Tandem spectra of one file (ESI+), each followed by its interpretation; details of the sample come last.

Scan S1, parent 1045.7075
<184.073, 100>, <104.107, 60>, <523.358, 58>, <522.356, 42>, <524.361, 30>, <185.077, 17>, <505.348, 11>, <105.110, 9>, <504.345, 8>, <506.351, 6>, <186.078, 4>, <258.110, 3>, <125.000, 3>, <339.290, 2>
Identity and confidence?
Ion formula probably C52H105N2O14P2+. The selected precursor is its M+2 isotope peak. RT 7.7 min.

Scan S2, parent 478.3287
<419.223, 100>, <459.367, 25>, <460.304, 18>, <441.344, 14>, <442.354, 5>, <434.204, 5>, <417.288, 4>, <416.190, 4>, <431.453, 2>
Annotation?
Ion formula probably C24H49NO6P+. This ion alone may not settle the call. Some main peaks are unassigned, so the spectrum may be mixed. RT 7.8 min.

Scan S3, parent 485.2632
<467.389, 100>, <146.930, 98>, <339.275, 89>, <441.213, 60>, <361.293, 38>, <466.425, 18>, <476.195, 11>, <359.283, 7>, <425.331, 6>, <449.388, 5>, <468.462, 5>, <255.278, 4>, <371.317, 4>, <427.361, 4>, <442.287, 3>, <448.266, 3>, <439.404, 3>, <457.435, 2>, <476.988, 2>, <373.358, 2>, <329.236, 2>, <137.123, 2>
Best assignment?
Composition C23H43NaO7P+; not identified further. This scan alone may not settle the call. RT 7.8 min.

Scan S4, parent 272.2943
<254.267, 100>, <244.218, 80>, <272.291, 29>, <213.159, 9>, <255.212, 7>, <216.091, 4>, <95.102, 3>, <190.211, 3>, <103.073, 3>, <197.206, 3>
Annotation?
Ion formula probably C17H38NO+. This scan alone may not settle the call. Some main peaks are unassigned, so the spectrum may be mixed. RT 7.9 min.

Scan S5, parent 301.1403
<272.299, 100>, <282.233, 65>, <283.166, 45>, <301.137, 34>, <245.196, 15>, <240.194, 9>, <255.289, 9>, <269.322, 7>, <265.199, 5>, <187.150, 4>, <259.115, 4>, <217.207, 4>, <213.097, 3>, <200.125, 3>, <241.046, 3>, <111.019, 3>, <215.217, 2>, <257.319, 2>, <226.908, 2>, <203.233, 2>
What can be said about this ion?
Composition C16H22NaO4+; not identified further. This ion alone may not settle the call. Some main peaks are unassigned, so the spectrum may be mixed. RT 8.0 min.

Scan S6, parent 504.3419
<445.269, 100> = C21H43NaO6P+ (C3H9N lost), <504.344, 30> = C24H52NNaO6P+ (precursor), <104.107, 27> = C5H14NO+
Identity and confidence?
Tentatively the lipid LPC O-16:0 (C24H52NO6P, [M+Na]+). RT 8.2 min.

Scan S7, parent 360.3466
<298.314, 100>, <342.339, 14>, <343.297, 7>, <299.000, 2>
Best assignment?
Ion formula probably C21H46NO3+. RT 8.2 min.

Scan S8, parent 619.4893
<619.490, 100> = C36H68NaO6+ (precursor), <339.250, 60> = C18H36NaO4+, <340.254, 5>, <337.236, 3>
Identity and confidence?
Ion formula probably C36H68NaO6+. RT 8.8 min.

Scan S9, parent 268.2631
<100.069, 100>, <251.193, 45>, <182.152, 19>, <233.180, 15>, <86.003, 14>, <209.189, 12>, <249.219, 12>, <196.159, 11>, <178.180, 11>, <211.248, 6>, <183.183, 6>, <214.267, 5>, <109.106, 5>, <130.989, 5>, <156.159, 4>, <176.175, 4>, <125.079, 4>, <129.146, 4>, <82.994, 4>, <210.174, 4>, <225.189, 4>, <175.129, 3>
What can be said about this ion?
Ion formula probably C17H34NO+. This scan alone may not settle the call. Some main peaks are unassigned, so the spectrum may be mixed. RT 8.8 min.

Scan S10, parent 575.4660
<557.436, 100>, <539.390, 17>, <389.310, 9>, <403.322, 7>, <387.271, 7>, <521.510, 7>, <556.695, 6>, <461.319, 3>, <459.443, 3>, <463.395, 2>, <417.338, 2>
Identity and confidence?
Composition C36H63O5+; not identified further. This scan alone may not settle the call. Some main peaks are unassigned, so the spectrum may be mixed. RT 8.9 min.

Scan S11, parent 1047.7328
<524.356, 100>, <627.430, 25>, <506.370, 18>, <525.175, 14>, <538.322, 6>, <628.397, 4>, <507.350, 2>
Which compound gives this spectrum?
Composition C52H109N2O14P2+; not identified further. This scan alone may not settle the call. Some main peaks are unassigned, so the spectrum may be mixed. RT 8.9 min.

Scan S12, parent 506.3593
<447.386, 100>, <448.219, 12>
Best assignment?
Composition C26H53NO6P+; not identified further. This scan alone may not settle the call. Some main peaks are unassigned, so the spectrum may be mixed. RT 9.0 min.

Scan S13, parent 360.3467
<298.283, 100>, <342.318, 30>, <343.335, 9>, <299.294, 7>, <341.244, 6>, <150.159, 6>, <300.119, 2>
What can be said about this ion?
Ion formula probably C21H46NO3+. Some main peaks are unassigned, so the spectrum may be mixed. RT 9.1 min.

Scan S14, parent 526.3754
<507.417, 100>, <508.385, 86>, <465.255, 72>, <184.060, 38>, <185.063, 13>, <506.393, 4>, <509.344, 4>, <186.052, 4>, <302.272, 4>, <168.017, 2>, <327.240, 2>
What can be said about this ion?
Ion formula probably C26H55NO7P+. The selected precursor is its M+2 isotope peak. RT 9.2 min.

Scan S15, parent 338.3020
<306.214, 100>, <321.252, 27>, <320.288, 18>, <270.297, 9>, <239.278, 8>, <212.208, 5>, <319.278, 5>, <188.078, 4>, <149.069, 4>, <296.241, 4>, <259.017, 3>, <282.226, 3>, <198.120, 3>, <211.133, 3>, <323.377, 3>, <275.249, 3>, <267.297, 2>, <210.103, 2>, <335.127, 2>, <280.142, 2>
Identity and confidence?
Ion formula probably C19H41NNaO2+. This ion alone may not settle the call. RT 9.2 min.

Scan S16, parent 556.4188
<297.170, 100> = C16H25O5+, <556.421, 76> = C31H58NO7+ (precursor), <241.107, 14> = C12H17O5+, <115.075, 14> = C6H11O2+, <197.081, 9> = C10H13O4+, <304.284, 7> = C17H38NO3+, <181.086, 6> = C10H13O3+, <256.264, 5> = C16H34NO+, <155.107, 5> = C9H15O2+, <213.112, 5> = C11H17O4+, <169.086, 4> = C9H13O3+, <183.102, 4>, <251.164, 2>, <151.075, 2>
What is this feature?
Ion formula probably C31H58NO7+. RT 9.2 min.

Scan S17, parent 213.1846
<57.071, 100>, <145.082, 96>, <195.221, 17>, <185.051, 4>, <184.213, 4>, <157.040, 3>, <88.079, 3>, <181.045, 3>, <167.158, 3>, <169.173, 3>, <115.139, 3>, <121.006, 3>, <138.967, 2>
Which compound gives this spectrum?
Composition C13H25O2+; not identified further. This scan alone may not settle the call. Some main peaks are unassigned, so the spectrum may be mixed. RT 10.5 min.

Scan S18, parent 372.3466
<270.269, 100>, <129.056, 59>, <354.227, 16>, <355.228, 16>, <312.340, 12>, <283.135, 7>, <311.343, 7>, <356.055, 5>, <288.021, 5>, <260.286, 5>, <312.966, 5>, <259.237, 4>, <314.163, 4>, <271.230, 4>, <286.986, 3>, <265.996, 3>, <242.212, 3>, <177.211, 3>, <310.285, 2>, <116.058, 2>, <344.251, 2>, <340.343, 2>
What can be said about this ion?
Ion formula probably C22H46NO3+. Some main peaks are unassigned, so the spectrum may be mixed. RT 10.5 min.

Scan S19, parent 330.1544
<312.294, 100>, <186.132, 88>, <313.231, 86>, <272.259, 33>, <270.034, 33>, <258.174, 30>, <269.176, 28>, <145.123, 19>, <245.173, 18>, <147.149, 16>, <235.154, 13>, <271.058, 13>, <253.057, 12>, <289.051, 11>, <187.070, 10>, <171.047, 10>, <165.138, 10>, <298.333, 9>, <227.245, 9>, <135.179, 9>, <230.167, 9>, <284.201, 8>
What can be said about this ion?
By mass alone: 165.138 C10H17N2+, 147.149 C7H19N2O+, 145.123 C8H17O2+. No formula scored well. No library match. RT 10.8 min.

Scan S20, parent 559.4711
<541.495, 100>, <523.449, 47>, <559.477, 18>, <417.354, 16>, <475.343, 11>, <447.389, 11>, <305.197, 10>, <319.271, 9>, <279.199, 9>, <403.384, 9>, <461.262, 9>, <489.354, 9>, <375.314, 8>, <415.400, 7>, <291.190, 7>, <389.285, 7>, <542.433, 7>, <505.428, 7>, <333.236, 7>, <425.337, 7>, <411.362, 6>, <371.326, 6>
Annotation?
Ion formula probably C36H63O4+. This ion alone may not settle the call. Some main peaks are unassigned, so the spectrum may be mixed. RT 12.3 min.

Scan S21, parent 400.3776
<400.378, 100> = C24H50NO3+ (precursor), <129.091, 28> = C7H13O2+, <298.310, 23> = C19H40NO+ (C5H10O2 lost), <190.144, 1>
What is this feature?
Ion formula probably C24H50NO3+. RT 14.4 min.

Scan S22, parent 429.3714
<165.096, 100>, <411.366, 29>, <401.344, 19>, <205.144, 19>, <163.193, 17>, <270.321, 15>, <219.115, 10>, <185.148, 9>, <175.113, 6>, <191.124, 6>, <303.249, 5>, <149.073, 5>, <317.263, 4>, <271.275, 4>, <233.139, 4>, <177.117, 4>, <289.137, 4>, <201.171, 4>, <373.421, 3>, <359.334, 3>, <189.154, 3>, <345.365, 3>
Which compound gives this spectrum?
Ion formula probably C29H49O2+. Some main peaks are unassigned, so the spectrum may be mixed. RT 15.8 min.

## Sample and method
Organism: Homo sapiens
Extract: modified Folch chloroform/methanol
Material: plasma
Method: LC-MS positive mode, Orbitrap Velos, CSH column
Title: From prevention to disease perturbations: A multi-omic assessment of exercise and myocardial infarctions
